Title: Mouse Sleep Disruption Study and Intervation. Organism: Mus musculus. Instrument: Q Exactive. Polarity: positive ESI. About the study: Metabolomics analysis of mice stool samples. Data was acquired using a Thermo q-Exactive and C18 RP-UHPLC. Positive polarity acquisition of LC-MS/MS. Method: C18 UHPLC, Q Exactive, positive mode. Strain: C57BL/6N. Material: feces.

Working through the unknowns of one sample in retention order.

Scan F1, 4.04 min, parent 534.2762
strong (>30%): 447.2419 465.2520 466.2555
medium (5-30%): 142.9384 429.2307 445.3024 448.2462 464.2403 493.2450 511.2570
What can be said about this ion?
Candidate ion formulas, none certain: C29H41KN3O4+ 0.61. Top candidate: [M+K]+ of C29H41N3O4. Assuming C29H41KN3O4+: peaks explained: 493.2450 C27H38KN2O4+, 465.2520 C26H38KN2O3+, 447.2419 C26H36KN2O2+, 429.2307 C26H34KN2O+. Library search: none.

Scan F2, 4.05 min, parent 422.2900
strong (>30%): 351.2321 [C24H31O2+ (loss of H9NO3)] 369.2423 [C24H33O3+ (loss of 2 H2O + NH3)] 387.2529 [C24H35O4+ (loss of H2O + NH3)]
medium (5-30%): 123.0553 243.1377 323.2364 [C23H31O+ (loss of CH9NO4)] 333.2211 [C24H29O+ (loss of H11NO4)] 370.2455 388.2553 405.2645 [C24H37O5+ (loss of NH3)]
What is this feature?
Tentatively 3a-7,12-diketo-cholanic-acid, CC(CCC(=O)O)C1CCC2C3C(=O)CC4CC(O)CCC4(C)C3CC(=O)C12C or a related isomer (C24H36O5, [M+NH4]+). (p = 0.64).
Ranked candidates for C24H36O5 [M+NH4]+: 3a-7,12-diketo-cholanic-acid, CC(CCC(=O)O)C1CCC2C3C(=O)CC4CC(O)CCC4(C)C3CC(=O)C12C (34%) | 3alpha-Hydroxy-1,7-dioxo-5beta-cholan-24-oic Acid, CC(CCC(=O)O)C1CCC2C3C(=O)CC4CC(O)CC(=O)C4(C)C3CCC12C (5%) | CC(CCC(=O)O)C1CCC2C3CC(=O)C4CC(=O)CCC4(C)C3CC(O)C12C (3%) | other (58%)

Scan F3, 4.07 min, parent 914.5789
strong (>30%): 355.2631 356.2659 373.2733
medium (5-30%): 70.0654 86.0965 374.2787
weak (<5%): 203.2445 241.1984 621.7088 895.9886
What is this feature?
Small ions: 86.0965 C5H12N+, 70.0654 C4H8N+. No confident formula. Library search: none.

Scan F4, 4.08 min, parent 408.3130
strong (>30%): 355.2632 [C24H35O2+ (loss of 2 H2O + NH3)] 356.2666 373.2737 [C24H37O3+ (loss of H2O + NH3)]
medium (5-30%): 95.0856 [C7H11+] 107.0855 [C8H11+] 145.1013 [C11H13+] 159.1168 [C12H15+] 213.1639 [C16H21+] 353.2480 374.2772
Best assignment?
Tentatively 7alpha-hydroxy-3-oxo-5beta-cholan-24-oate, CC(CCC(=O)O)C1CCC2C3C(O)CC4CC(=O)CCC4(C)C3CCC12C or a related isomer (C24H38O4, [M+NH4]+). (p = 0.68).
Ranked candidates for C24H38O4 [M+NH4]+: Apocholic acid, CC(CCC(=O)O)C1CCC2=C3CCC4CC(O)CCC4(C)C3CC(O)C21C (30%) | 7alpha-hydroxy-3-oxo-5beta-cholan-24-oate, CC(CCC(=O)O)C1CCC2C3C(O)CC4CC(=O)CCC4(C)C3CCC12C (12%) | other (58%)

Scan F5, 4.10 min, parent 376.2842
strong (>30%): 376.2844 [precursor]
medium (5-30%): 70.0654 [C4H8N+] 310.2731 [C19H36NO2+ (loss of C4H2O)] 339.2983 357.2686 [C23H35NO2+•] 357.3119
weak (<5%): 81.0700 [C6H9+] 95.0854 [C7H11+] 109.1010 [C8H13+] 359.2687
What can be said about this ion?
Ion formula probably C23H38NO3+. (p = 0.78)

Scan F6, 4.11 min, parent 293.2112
strong (>30%): 67.0546 [C5H7+] 81.0699 [C6H9+] 91.0541 [C7H7+] 93.0697 [C7H9+] 95.0853 [C7H11+] 119.0857 [C9H11+] 131.0854 [C10H11+] 133.1014 [C10H13+] 137.0595 [C8H9O2+] 275.2001 [C18H27O2+ (loss of H2O)]
Annotation?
Composition C18H29O3+; not identified further. A better scan would help confirm this. (p = 0.98).
Ranked candidates: FA 18:4+1O, CCC=CCC1C(=O)C=CC1CCCCCCCC(=O)O as [M+H]+ (9%) | 8-(3-hydroxy-5-oxo-2-pent-2-enylcyclopentyl)octanoic acid, CCC=CCC1C(O)CC(=O)C1CCCCCCCC(=O)O as [M+H-H2O]+ (3%) | other (88%)

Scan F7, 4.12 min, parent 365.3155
strong (>30%): 70.0654 [C4H8N+] 72.0810 [C4H10N+] 330.2785 [C22H36NO+ (loss of H2O + NH3)] 347.3061 [C22H39N2O+ (loss of H2O)]
medium (5-30%): 105.0698 [C8H9+] 119.0853 [C9H11+] 133.1009 [C10H13+] 217.1946 [C16H25+] 331.2823 348.3099
What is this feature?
Tentatively the lipid FA 18:3;O amide of putrescine (C22H40N2O2, [M+H]+). (p = 0.81)

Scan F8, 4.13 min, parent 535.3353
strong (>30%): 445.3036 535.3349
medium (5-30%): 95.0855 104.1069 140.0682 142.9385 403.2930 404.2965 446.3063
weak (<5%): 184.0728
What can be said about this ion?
Neutral losses: C5H8O4 to 403.2930. Small ions: 104.1069 C5H14NO+, 95.0855 C7H11+. No confident formula. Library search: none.

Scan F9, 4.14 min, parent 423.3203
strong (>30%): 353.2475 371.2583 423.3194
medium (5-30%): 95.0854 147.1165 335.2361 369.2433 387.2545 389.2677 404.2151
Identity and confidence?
Composition C24H43N2O4+; not identified further. A better scan would help confirm this.

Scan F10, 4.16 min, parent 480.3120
strong (>30%): 75.0265 [C3H7S+]
medium (5-30%): 92.0528 [C3H10NS+] 209.1329 [C16H17+] 317.2257 [C24H29+] 335.2364 [C24H31O+] 353.2473 [C24H33O2+] 426.2834 [C27H40NOS+ (loss of 3 H2O)] 444.2917 [C27H42NO2S+ (loss of 2 H2O)] 462.3039 [C27H44NO3S+ (loss of H2O)] 480.3147 [precursor]
What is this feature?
Tentatively CSCCNC(=O)CCC(C)C1CCC2C3C(=O)CC4CC(O)CCC4(C)C3CC(O)C12C or a related isomer (C27H45NO4S, [M+H]+). (p = 0.52).
Ranked candidates for C27H45NO4S [M+H]+: CSCCNC(=O)CCC(C)C1CCC2C3C(=O)CC4CC(O)CCC4(C)C3CC(O)C12C (32%) | other (68%)

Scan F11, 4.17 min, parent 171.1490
strong (>30%): 72.0447 [C3H6NO+ (loss of C6H13N)] 88.9526 89.0710 [C3H9N2O+ (loss of C6H10)] 148.9770 171.1492 [precursor]
medium (5-30%): 83.0855 [C6H11+ (loss of C3H8N2O)] 89.9398 125.9608 130.0612 130.9663
Annotation?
C9H19N2O+; most likely C9H18N2O as [M+H]+. No structure assigned. (p = 0.88).
Ranked candidates for C9H18N2O [M+H]+: 3-Cyclohexyl-1,1-dimethylurea, CN(C)C(=O)NC1CCCCC1 (32%) | 1-Cyclohexyl-3-ethylurea, CCNC(=O)NC1CCCCC1 (4%) | other (64%)

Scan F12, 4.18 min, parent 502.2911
strong (>30%): 502.2946 [precursor]
medium (5-30%): 95.0854 [C7H11+] 119.0851 [C9H11+] 121.1009 [C9H13+] 133.1008 [C10H13+] 145.1006 [C11H13+] 159.1166 [C12H15+] 161.1323 [C12H17+] 173.1332 [C13H17+] 187.1479 [C14H19+]
What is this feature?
Ion formula probably C27H45NNaO4S+. Another ion of the same compound would help confirm this. (p = 0.68)

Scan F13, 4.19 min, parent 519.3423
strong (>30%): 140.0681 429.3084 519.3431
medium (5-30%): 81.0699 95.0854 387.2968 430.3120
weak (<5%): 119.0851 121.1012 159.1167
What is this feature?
Small ions: 95.0854 C7H11+, 81.0699 C6H9+. No confident formula. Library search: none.

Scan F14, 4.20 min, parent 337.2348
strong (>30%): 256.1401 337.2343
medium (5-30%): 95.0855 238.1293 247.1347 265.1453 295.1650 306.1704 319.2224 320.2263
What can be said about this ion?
Composition C18H34NaO4+; not identified further.

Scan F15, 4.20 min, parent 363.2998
strong (>30%): 72.0810 [C4H10N+] 163.0753 [C10H11O2+] 292.2263 [C18H30NO2+ (loss of C4H9N)] 346.2738 [C22H36NO2+ (loss of NH3)] 363.3003 [precursor]
medium (5-30%): 69.0702 [C5H9+] 83.0856 [C6H11+] 151.0753 [C9H11O2+] 275.1997 [C18H27O2+ (loss of C4H12N2)] 347.2770
Identity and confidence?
C22H39N2O2+; most likely C22H38N2O2 as [M+H]+. No structure assigned. (p = 0.81)

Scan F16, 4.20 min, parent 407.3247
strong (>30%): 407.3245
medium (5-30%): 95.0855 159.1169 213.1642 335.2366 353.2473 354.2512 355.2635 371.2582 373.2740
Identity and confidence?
Small ions: 159.1169 C12H15+, 95.0855 C7H11+. No confident formula. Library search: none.

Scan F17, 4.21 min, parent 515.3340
strong (>30%): 515.3332 [precursor]
medium (5-30%): 95.0855 [C7H11+] 121.1011 [C9H13+] 145.1011 [C11H13+] 149.0959 [C10H13O+] 173.1324 [C13H17+] 187.1479 [C14H19+] 409.3091 [C28H41O2+] 473.3253 [C29H45O5+ (loss of C2H2O)] 497.3226 [C31H45O5+ (loss of H2O)]
Which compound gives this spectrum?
Ion formula probably C31H47O6+. A better scan would help confirm this. (p = 0.75)

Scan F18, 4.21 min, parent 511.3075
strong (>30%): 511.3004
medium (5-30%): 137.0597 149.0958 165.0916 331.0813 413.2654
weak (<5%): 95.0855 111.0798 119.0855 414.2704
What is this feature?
Small ions: 119.0855 C9H11+, 95.0855 C7H11+. No confident formula. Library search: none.

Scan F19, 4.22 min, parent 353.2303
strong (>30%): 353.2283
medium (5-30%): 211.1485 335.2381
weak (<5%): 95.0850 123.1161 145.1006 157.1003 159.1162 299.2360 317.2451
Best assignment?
Small ions: 159.1162 C12H15+, 145.1006 C11H13+, 95.0850 C7H11+. No confident formula. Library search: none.

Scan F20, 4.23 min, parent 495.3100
strong (>30%): 495.3087 [precursor]
medium (5-30%): 81.0699 [C6H9+] 95.0853 [C7H11+] 107.0855 [C8H11+] 109.1011 [C8H13+] 145.1011 [C11H13+] 159.1163 [C12H15+] 248.0220 271.2042 455.3148
What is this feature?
Ion formula probably C29H44NaO5+. (p = 0.74)

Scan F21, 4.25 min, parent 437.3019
strong (>30%): 159.1169 [C12H15+] 187.1480 [C14H19+] 204.1746 [C14H22N+] 267.2064 [C15H27N2O2+] 276.1951 [C17H26NO2+] 339.2280 [C18H31N2O4+ (loss of C6H10O)] 437.3019 [precursor]
medium (5-30%): 95.0855 [C7H11+] 125.0962 [C8H13O+] 175.1480 [C13H19+]
Best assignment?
Ion formula probably C24H41N2O5+. (p = 0.64)

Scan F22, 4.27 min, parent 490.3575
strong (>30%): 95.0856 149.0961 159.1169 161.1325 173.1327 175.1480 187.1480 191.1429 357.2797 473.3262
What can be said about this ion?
Small ions: 173.1327 C13H17+, 161.1325 C12H17+, 159.1169 C12H15+, 95.0856 C7H11+. Candidate ion formulas, none certain: C26H52NO5S+ 0.15. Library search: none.

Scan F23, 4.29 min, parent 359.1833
strong (>30%): 359.1826 [precursor]
medium (5-30%): 62.0604 81.0700 [C6H9+] 93.0698 [C7H9+] 95.0852 [C7H11+] 109.1012 [C8H13+] 121.1008 [C9H13+] 135.1166 [C10H15+] 163.0753 [C10H11O2+] 341.1728 [C19H26NaO4+ (loss of H2O)]
Which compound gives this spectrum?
C19H28NaO5+; most likely C19H28O5 as [M+Na]+. No structure assigned. (p = 0.89)

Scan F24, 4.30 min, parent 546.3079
strong (>30%): 395.2948 [C24H43O2S+] 413.3049 [C24H45O3S+] 414.3077
medium (5-30%): 140.0682 159.1172 [C12H15+] 253.1952 [C19H25+] 269.1899 [C19H25O+] 396.2979 466.3520 [C27H48NO5+ (loss of SO3)] 467.3556
Annotation?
Ion formula probably C27H48NO8S+. A better scan would help confirm this. (p = 0.75)

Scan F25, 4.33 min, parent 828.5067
strong (>30%): 85.0285 [C4H5O2+] 175.0600 [C7H11O5+]
medium (5-30%): 97.0284 [C5H5O2+] 115.0391 [C5H7O3+] 127.0388 [C6H7O3+] 157.0494 [C7H9O4+] 176.0636
What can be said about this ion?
C43H74NO14+; most likely C43H70O14 as [M+NH4]+. No structure assigned. (p = 0.88)

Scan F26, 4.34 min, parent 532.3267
strong (>30%): 109.1012 [C8H13+] 127.1116 [C8H15O+] 255.2105 [C19H27+] 363.3045 381.3156 [C24H45OS+] 399.3255
medium (5-30%): 225.1635 [C17H21+] 251.1791 [C19H23+] 364.3069 382.3186
Which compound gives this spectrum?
Ion formula probably C27H50NO7S+. (p = 0.54)

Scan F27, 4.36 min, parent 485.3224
strong (>30%): 140.0680
medium (5-30%): 95.0855 [C7H11+] 159.1168 [C12H15+] 161.1326 [C12H17+] 173.1319 [C13H17+] 187.1471 [C14H19+] 201.1637 [C15H21+] 413.3041 [C27H41O3+ (loss of C3H4O2)] 431.3160 [C27H43O4+ (loss of C3H2O)] 485.3287 [precursor]
Identity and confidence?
Composition C30H45O5+; not identified further. (p = 0.92)

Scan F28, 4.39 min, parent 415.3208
strong (>30%): 118.0862 397.3097 [C27H41O2+ (loss of H2O)] 398.3154
medium (5-30%): 81.0700 [C6H9+] 95.0853 [C7H11+] 107.0856 [C8H11+] 145.1009 [C11H13+] 159.1170 [C12H15+] 213.1643 [C16H21+] 415.3209 [precursor]
What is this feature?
Likely trihydroxycholestanoic acid, CC(CCCC(C)C1CCC2C3C(O)CC4CC(O)CCC4(C)C3CC(O)C12C)C(=O)O or a close isomer (C27H46O5, [M+H-2H2O]+). Class: Steroids and steroid derivatives. (p = 0.81).
Ranked candidates for C27H46O5 [M+H-2H2O]+: trihydroxycholestanoic acid, CC(CCCC(C)C1CCC2C3C(O)CC4CC(O)CCC4(C)C3CC(O)C12C)C(=O)O (20%) | CC(CCCC(C)C1CC(O)C2C3C(O)CC4CC(O)CCC4(C)C3CCC12C)C(=O)O (6%) | CCC1C(O)C2C(CC(O)C3(C)C(C(C)CC(C)C(=O)O)CCC23)C2(C)CCC(O)CC12 (4%) | other (70%)

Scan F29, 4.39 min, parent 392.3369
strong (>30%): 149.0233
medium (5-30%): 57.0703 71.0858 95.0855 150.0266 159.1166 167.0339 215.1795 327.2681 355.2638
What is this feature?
Small ions: 159.1166 C12H15+, 95.0855 C7H11+, 71.0858 C5H11+, 57.0703 C4H9+. No confident formula. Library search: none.

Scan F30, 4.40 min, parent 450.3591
strong (>30%): 397.3099 [C27H41O2+ (loss of 2 H2O + NH3)] 398.3129 415.3205 [C27H43O3+ (loss of H2O + NH3)]
medium (5-30%): 95.0856 [C7H11+] 105.0698 [C8H9+] 145.1009 [C11H13+] 159.1166 [C12H15+] 161.1329 [C12H17+] 355.2610 [C24H35O2+ (loss of C3H13NO2)] 409.1609
Which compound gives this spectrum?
C27H48NO4+; most likely C27H44O4 as [M+NH4]+. No structure assigned. (p = 0.89).
Ranked candidates for C27H44O4 [M+NH4]+: 3beta,7alpha-Dihydroxy-5-cholestenoate, CC(CCCC(C)C1CCC2C3C(O)C=C4CC(O)CCC4(C)C3CCC12C)C(=O)O (17%) | CC(CCCC(C)C1CCC2C3=CCC4CC(O)CCC4(C)C3CC(O)C21C)C(=O)O (in silico) (3%) | other (80%)
